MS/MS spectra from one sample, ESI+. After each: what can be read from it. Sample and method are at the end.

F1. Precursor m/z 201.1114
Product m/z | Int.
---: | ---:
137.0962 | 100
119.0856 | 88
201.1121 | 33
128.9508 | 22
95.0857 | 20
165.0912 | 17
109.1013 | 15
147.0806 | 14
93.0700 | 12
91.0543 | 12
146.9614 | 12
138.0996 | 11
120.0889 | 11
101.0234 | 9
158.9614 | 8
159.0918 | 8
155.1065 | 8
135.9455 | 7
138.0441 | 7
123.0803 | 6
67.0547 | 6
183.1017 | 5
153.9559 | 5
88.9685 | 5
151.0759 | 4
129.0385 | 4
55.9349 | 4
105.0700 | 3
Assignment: Ion C10H17O4+, likely [M+H]+ of C10H16O4; structure open. Estimated probability 0.82. RT = 175 s.
Peak assignments: m/z 67.0547 C5H7+ (C5H10O4 lost) | m/z 91.0543 C7H7+ (C3H10O4 lost) | m/z 93.0700 C7H9+ (C3H8O4 lost) | m/z 95.0857 C7H11+ (C3H6O4 lost) | m/z 101.0234 C4H5O3+ (C6H12O lost) | m/z 109.1013 C8H13+ (C2H4O4 lost) | m/z 119.0856 C9H11+ (CH6O4 lost) | m/z 123.0803 C8H11O+ (C2H6O3 lost) | m/z 137.0962 C9H13O+ (CH2O2 + H2O lost) | m/z 147.0806 C10H11O+ (3 H2O lost) | m/z 151.0759 C9H11O2+ (CH6O2 lost) | m/z 155.1065 C9H15O2+ (CH2O2 lost) | m/z 165.0912 C10H13O2+ (2 H2O lost) | m/z 183.1017 C10H15O3+ (H2O lost) | m/z 201.1121 C10H17O4+ precursor

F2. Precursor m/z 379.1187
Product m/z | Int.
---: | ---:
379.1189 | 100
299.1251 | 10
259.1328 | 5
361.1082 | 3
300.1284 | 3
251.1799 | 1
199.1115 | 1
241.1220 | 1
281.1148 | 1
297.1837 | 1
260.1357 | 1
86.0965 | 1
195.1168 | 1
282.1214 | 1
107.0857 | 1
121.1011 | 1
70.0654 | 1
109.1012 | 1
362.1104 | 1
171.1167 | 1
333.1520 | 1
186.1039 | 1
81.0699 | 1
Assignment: Ion formula probably C17H24NaO6S+. Estimated probability 0.62. RT = 176 s.
Peak assignments: m/z 81.0699 C6H9+ | m/z 107.0857 C8H11+ | m/z 109.1012 C8H13+ | m/z 121.1011 C9H13+ | m/z 171.1167 C13H15+ | m/z 299.1251 C16H20NaO4+ (CH4O2S lost) | m/z 361.1082 C17H22NaO5S+ (H2O lost) | m/z 379.1189 C17H24NaO6S+ precursor

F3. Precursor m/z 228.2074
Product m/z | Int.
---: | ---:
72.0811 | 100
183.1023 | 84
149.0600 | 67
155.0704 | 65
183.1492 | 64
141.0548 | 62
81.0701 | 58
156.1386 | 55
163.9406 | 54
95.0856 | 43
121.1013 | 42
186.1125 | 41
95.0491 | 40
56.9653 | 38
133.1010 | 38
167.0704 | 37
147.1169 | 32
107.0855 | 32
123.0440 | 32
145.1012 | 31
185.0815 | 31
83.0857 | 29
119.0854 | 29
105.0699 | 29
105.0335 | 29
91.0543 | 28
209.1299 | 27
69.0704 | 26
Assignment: Ion formula probably C12H26N3O+. This scan alone may not settle the call. RT = 175 s

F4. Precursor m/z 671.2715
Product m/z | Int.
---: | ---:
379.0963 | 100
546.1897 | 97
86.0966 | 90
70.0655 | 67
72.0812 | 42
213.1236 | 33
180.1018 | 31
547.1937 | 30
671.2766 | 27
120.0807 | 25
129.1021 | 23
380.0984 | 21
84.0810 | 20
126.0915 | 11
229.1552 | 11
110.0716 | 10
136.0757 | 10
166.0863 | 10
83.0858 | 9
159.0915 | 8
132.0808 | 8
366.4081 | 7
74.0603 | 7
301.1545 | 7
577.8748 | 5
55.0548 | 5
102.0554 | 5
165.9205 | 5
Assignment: Low-mass fragments fit 159.0915 C10H11N2+, 132.0808 C9H10N+, 120.0807 C8H10N+, 102.0554 C4H8NO2+, 86.0966 C5H12N+, 84.0810 C5H10N+, 83.0858 C6H11+, 74.0603 C3H8NO+, 72.0812 C4H10N+, 70.0655 C4H8N+, 55.0548 C4H7+. Commonly read as 120.0807 (phenylalanine immonium), 86.0966 (leucine or isoleucine immonium), 84.0810 (lysine or pipecolate immonium), though other structures fit. No confident formula. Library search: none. RT = 178 s

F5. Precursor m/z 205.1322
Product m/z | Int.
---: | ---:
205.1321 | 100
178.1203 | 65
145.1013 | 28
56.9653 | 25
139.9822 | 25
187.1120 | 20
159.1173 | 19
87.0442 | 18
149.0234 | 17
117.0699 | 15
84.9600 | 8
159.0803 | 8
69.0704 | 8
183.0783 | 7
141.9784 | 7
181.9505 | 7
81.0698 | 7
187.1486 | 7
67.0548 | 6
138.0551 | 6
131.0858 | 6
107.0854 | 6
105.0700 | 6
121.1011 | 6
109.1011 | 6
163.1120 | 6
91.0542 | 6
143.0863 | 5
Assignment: Ion formula probably C10H18N2NaO+. RT = 175 s

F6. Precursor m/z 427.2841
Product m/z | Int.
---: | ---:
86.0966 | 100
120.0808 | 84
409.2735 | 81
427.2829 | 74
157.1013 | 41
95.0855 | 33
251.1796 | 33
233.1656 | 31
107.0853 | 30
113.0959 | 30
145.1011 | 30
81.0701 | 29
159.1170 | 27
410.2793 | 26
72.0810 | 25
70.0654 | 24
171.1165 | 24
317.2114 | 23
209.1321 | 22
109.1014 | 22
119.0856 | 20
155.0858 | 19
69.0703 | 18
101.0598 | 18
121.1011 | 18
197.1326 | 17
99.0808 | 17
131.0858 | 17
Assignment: Losses from the precursor: H2O to 409.2735. Low-mass fragments fit 159.1170 C12H15+, 157.1013 C12H13+, 155.0858 C12H11+, 145.1011 C11H13+, 131.0858 C10H11+, 121.1011 C9H13+, 120.0808 C8H10N+, 119.0856 C9H11+, 109.1014 C8H13+, 107.0853 C8H11+, 95.0855 C7H11+, 86.0966 C5H12N+, 81.0701 C6H9+, 72.0810 C4H10N+, 70.0654 C4H8N+, 69.0703 C5H9+. Commonly read as 120.0808 (phenylalanine immonium), 86.0966 (leucine or isoleucine immonium), 70.0654 (proline immonium), though other structures fit. No confident formula. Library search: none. RT = 177 s

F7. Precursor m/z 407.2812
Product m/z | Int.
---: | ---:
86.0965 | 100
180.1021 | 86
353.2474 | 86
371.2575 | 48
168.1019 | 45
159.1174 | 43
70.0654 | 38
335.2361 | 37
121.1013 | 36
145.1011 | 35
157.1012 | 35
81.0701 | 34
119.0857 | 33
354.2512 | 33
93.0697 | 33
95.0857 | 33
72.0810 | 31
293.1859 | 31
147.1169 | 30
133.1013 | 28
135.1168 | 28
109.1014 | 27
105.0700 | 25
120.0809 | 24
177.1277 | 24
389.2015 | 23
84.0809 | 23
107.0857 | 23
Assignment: Low-mass fragments fit 159.1174 C12H15+, 157.1012 C12H13+, 147.1169 C11H15+, 145.1011 C11H13+, 135.1168 C10H15+, 133.1013 C10H13+, 121.1013 C9H13+, 120.0809 C8H10N+, 119.0857 C9H11+, 109.1014 C8H13+, 107.0857 C8H11+, 105.0700 C8H9+, 95.0857 C7H11+, 93.0697 C7H9+, 86.0965 C5H12N+, 84.0809 C5H10N+, 81.0701 C6H9+, 72.0810 C4H10N+, 70.0654 C4H8N+. Commonly read as 120.0809 (phenylalanine immonium), 86.0965 (leucine or isoleucine immonium), 84.0809 (lysine or pipecolate immonium), though other structures fit. No confident formula. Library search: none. RT = 174 s

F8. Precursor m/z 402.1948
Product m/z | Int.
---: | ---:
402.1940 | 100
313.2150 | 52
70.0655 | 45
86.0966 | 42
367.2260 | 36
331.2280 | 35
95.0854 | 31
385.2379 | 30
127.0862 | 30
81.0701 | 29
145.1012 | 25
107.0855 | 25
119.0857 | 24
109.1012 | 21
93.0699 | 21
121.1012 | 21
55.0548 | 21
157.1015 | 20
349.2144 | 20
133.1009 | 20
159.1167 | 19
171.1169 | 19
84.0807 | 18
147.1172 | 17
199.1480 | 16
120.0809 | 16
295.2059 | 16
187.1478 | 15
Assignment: Low-mass fragments fit 171.1169 C13H15+, 159.1167 C12H15+, 157.1015 C12H13+, 147.1172 C11H15+, 145.1012 C11H13+, 133.1009 C10H13+, 121.1012 C9H13+, 120.0809 C8H10N+, 119.0857 C9H11+, 109.1012 C8H13+, 107.0855 C8H11+, 95.0854 C7H11+, 93.0699 C7H9+, 86.0966 C5H12N+, 84.0807 C5H10N+, 81.0701 C6H9+, 70.0655 C4H8N+, 55.0548 C4H7+. Commonly read as 120.0809 (phenylalanine immonium), 86.0966 (leucine or isoleucine immonium), 84.0807 (lysine or pipecolate immonium), though other structures fit. Ranked ion formulas (unconfirmed): C22H29ClN3O2+, score 0.18. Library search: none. RT = 177 s

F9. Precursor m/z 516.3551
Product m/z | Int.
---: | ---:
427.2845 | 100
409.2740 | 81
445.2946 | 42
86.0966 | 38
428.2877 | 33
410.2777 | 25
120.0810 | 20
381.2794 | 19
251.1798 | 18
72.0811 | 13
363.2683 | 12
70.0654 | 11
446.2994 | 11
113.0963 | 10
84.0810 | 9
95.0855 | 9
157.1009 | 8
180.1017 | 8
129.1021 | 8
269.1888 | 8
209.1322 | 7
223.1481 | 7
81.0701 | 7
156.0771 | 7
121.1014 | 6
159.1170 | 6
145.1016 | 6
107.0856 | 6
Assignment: Ion formula probably C27H50NO8+. Likely class: Steroids and steroid derivatives. This scan alone may not settle the call. Estimated probability 0.87. RT = 177 s.
Peak assignments: m/z 81.0701 C6H9+ | m/z 95.0855 C7H11+ | m/z 107.0856 C8H11+ | m/z 113.0963 C7H13O+ | m/z 121.1014 C9H13+ | m/z 145.1016 C11H13+ | m/z 157.1009 C12H13+ | m/z 159.1170 C12H15+ | m/z 180.1017 C10H14NO2+ | m/z 209.1322 C16H17+ | m/z 223.1481 C17H19+ | m/z 251.1798 C19H23+ | m/z 269.1888 C19H25O+ | m/z 381.2794 C26H37O2+ (CH13NO6 lost) | m/z 427.2845 C27H39O4+ (H11NO4 lost) | m/z 445.2946 C27H41O5+ (H9NO3 lost)

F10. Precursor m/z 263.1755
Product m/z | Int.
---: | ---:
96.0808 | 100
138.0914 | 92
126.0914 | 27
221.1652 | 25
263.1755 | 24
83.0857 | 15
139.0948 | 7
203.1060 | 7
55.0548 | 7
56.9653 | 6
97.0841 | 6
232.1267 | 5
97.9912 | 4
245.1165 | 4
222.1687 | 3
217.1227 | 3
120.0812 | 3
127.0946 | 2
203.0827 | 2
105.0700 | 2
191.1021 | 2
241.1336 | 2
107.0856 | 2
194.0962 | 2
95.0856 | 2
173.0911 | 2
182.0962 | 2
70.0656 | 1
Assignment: Ion formula probably C15H23N2O2+. Estimated probability 0.58. RT = 177 s.
Peak assignments: m/z 55.0548 C4H7+ | m/z 83.0857 C6H11+ (C9H12N2O2 lost) | m/z 96.0808 C6H10N+ (C9H13NO2 lost) | m/z 126.0914 C7H12NO+ (C8H11NO lost) | m/z 138.0914 C8H12NO+ (C7H11NO lost) | m/z 203.1060 C13H15O2+ (C2H8N2 lost) | m/z 221.1652 C13H21N2O+ (C2H2O lost) | m/z 263.1755 C15H23N2O2+ precursor

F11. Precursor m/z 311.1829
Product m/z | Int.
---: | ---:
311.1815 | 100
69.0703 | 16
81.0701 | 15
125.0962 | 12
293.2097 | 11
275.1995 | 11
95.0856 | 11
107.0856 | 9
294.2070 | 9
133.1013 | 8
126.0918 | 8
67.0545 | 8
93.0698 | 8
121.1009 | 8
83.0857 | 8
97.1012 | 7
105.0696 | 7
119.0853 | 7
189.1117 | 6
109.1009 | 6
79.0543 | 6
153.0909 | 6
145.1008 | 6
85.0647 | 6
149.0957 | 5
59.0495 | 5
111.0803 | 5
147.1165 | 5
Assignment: Low-mass fragments fit 147.1165 C11H15+, 145.1008 C11H13+, 133.1013 C10H13+, 121.1009 C9H13+, 119.0853 C9H11+, 109.1009 C8H13+, 107.0856 C8H11+, 105.0696 C8H9+, 97.1012 C7H13+, 95.0856 C7H11+, 93.0698 C7H9+, 83.0857 C6H11+, 81.0701 C6H9+, 79.0543 C6H7+, 69.0703 C5H9+, 67.0545 C5H7+, 59.0495 C3H7O+. No confident formula. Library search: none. RT = 174 s

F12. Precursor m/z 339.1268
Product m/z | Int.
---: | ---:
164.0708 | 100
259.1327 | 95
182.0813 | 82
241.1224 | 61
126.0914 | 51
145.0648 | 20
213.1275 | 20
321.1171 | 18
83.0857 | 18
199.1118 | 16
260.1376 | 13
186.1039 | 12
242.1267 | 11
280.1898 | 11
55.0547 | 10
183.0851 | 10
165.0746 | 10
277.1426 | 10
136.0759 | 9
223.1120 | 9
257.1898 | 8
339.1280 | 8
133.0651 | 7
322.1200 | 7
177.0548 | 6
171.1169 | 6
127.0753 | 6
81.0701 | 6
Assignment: Losses from the precursor: H2O to 321.1171. Low-mass fragments fit 171.1169 C13H15+, 83.0857 C6H11+, 81.0701 C6H9+, 55.0547 C4H7+. No confident formula. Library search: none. RT = 177 s

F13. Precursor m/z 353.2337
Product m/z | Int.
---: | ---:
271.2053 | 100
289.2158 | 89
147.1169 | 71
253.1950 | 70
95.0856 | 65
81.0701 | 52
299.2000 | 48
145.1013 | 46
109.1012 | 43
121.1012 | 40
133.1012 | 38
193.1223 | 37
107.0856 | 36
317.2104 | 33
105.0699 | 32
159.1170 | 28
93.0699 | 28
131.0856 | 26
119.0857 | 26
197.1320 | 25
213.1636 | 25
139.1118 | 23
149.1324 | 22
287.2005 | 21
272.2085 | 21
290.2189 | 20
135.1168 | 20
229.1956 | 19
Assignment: Ion C20H33O5+, likely [M+H]+ of C20H32O5; structure open. Estimated probability 0.77. RT = 178 s.
Peak assignments: m/z 81.0701 C6H9+ | m/z 93.0699 C7H9+ | m/z 95.0856 C7H11+ | m/z 105.0699 C8H9+ | m/z 107.0856 C8H11+ | m/z 109.1012 C8H13+ | m/z 119.0857 C9H11+ | m/z 121.1012 C9H13+ | m/z 131.0856 C10H11+ | m/z 133.1012 C10H13+ | m/z 135.1168 C10H15+ | m/z 139.1118 C9H15O+ | m/z 145.1013 C11H13+ | m/z 147.1169 C11H15+ | m/z 149.1324 C11H17+ | m/z 159.1170 C12H15+ (C8H18O5 lost) | m/z 193.1223 C12H17O2+ (C8H16O3 lost) | m/z 229.1956 C17H25+ (C3H8O5 lost) | m/z 253.1950 C19H25+ (CH8O5 lost) | m/z 271.2053 C19H27O+ (CH6O4 lost) | m/z 287.2005 C19H27O2+ (CH6O3 lost) | m/z 289.2158 C19H29O2+ (CH2O2 + H2O lost) | m/z 299.2000 C20H27O2+ (3 H2O lost) | m/z 317.2104 C20H29O3+ (2 H2O lost)

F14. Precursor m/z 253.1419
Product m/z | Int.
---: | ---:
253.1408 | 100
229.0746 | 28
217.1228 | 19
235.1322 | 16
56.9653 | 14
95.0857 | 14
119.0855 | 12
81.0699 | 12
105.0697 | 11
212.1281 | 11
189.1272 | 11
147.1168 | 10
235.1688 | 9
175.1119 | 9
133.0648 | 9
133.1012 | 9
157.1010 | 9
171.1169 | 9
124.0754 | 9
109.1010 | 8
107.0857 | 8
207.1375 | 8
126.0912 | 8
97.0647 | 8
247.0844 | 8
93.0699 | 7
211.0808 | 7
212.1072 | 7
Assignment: Losses from the precursor: H2O to 235.1322, CH2O2 to 207.1375, CH2O2 + H2O to 189.1272. Low-mass fragments fit 147.1168 C11H15+, 133.1012 C10H13+, 119.0855 C9H11+, 109.1010 C8H13+, 107.0857 C8H11+, 105.0697 C8H9+, 95.0857 C7H11+, 93.0699 C7H9+, 81.0699 C6H9+. No confident formula. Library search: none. RT = 175 s

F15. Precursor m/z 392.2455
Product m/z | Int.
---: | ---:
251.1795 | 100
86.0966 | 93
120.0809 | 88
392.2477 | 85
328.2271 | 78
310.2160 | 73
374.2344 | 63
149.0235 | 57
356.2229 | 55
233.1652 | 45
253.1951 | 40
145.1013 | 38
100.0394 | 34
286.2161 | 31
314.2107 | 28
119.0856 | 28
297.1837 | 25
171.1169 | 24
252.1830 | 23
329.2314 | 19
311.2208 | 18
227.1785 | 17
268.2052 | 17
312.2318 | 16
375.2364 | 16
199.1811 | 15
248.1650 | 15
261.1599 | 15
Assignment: Losses from the precursor: H2O to 374.2344, 2 H2O to 356.2229. Ranked ion formulas (unconfirmed): C22H34NO5+, score 0.72. If right, neutral C22H33NO5, [M+H]+. Assuming C22H34NO5+: peaks explained: 374.2344 C22H32NO4+, 356.2229 C22H30NO3+, 328.2271 C21H30NO2+, 314.2107 C20H28NO2+, 312.2318 C21H30NO+, 310.2160 C21H28NO+, 297.1837 C20H25O2+, 286.2161 C19H28NO+, 268.2052 C19H26N+, 253.1951 C19H25+, 251.1795 C19H23+, 248.1650 C15H22NO2+, 227.1785 C17H23+, 171.1169 C13H15+, 149.0235 C8H5O3+, 145.1013 C11H13+, 120.0809 C8H10N+, 119.0856 C9H11+, 100.0394 C4H6NO2+, 86.0966 C5H12N+. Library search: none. RT = 175 s

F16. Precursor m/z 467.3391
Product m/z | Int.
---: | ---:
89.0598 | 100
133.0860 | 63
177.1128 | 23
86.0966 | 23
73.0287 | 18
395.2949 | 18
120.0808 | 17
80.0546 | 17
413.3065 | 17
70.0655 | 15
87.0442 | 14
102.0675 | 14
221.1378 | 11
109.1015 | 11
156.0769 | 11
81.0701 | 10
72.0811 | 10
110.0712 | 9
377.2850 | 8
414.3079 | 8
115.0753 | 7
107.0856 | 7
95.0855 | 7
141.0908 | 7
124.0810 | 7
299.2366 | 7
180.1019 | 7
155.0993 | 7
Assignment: Losses from the precursor: 3 H2O to 413.3065. Low-mass fragments fit 120.0808 C8H10N+, 109.1015 C8H13+, 107.0856 C8H11+, 95.0855 C7H11+, 89.0598 C4H9O2+, 87.0442 C4H7O2+, 86.0966 C5H12N+, 81.0701 C6H9+, 73.0287 C3H5O2+, 72.0811 C4H10N+, 70.0655 C4H8N+. Commonly read as 120.0808 (phenylalanine immonium), 89.0598 (polyethylene glycol unit), 86.0966 (leucine or isoleucine immonium), though other structures fit. No confident formula. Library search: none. RT = 174 s

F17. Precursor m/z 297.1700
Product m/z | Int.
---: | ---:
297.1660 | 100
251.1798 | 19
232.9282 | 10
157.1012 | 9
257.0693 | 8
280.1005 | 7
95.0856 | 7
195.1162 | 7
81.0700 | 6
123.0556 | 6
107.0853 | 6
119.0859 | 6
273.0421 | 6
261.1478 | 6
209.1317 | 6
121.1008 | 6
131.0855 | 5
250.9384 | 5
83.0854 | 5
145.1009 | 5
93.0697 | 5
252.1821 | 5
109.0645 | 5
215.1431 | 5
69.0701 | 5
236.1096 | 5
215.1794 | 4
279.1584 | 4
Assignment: Losses from the precursor: H2O to 279.1584, 2 H2O to 261.1478. Low-mass fragments fit 145.1009 C11H13+, 131.0855 C10H11+, 121.1008 C9H13+, 119.0859 C9H11+, 107.0853 C8H11+, 95.0856 C7H11+, 93.0697 C7H9+, 83.0854 C6H11+, 81.0700 C6H9+, 69.0701 C5H9+. No confident formula. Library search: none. RT = 173 s

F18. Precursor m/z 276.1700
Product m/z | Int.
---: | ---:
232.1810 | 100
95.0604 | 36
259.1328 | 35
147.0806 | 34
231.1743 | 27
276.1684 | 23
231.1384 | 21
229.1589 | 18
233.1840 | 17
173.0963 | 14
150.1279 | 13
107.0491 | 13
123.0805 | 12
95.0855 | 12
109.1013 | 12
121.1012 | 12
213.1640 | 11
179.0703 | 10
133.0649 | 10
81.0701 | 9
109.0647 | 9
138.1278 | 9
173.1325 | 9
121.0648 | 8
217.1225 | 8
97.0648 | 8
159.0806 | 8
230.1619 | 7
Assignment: Losses from the precursor: CO2 to 232.1810. Ranked ion formulas (unconfirmed): C15H22N3O2+, score 0.70. If right, neutral C15H21N3O2, [M+H]+. Assuming C15H22N3O2+: fragments: 232.1810 C14H22N3+, 217.1225 C14H17O2+, 173.1325 C13H17+, 173.0963 C12H13O+, 159.0806 C11H11O+, 150.1279 C10H16N+, 147.0806 C10H11O+, 138.1278 C9H16N+, 133.0649 C9H9O+, 123.0805 C8H11O+, 121.1012 C9H13+, 121.0648 C8H9O+, 109.1013 C8H13+, 109.0647 C7H9O+, 107.0491 C7H7O+, 95.0855 C7H11+, 95.0604 C5H7N2+, 81.0701 C6H9+. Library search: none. RT = 176 s

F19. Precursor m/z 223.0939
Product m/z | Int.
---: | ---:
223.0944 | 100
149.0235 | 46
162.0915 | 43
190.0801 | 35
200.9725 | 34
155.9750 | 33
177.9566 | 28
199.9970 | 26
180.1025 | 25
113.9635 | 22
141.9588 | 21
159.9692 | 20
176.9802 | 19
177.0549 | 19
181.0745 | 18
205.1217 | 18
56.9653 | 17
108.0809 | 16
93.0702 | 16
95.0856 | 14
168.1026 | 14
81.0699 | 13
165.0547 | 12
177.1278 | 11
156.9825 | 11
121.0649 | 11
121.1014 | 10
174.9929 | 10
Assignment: Low-mass fragments fit 121.1014 C9H13+, 95.0856 C7H11+, 93.0702 C7H9+, 81.0699 C6H9+. No confident formula. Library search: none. RT = 174 s

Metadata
Species: Rattus norvegicus
Mass spectrometer: Q Exactive
Material: feces
Project: ONR RatStudy
